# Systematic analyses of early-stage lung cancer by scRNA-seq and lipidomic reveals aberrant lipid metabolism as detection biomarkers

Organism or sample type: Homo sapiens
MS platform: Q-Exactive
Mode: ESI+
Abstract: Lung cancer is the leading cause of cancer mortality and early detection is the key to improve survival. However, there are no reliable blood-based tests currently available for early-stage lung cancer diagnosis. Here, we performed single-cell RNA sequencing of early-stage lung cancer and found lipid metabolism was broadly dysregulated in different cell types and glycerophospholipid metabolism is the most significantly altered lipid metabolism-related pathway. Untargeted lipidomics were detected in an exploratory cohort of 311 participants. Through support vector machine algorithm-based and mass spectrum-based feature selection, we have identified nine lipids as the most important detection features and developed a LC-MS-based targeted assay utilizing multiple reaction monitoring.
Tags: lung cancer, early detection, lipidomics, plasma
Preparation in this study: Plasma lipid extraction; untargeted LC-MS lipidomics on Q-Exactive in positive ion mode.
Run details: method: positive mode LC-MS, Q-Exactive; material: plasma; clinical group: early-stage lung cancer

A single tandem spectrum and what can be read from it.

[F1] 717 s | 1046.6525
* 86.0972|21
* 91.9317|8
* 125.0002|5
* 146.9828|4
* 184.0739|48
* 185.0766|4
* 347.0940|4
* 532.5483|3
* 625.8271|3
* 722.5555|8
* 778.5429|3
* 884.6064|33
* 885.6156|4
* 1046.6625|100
Mass differences fit C6H10O5 to 884.6064, C12H20O10 to 722.5555. Fragments with one fitting formula: 86.0972 C5H12N+. Formula: undetermined. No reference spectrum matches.
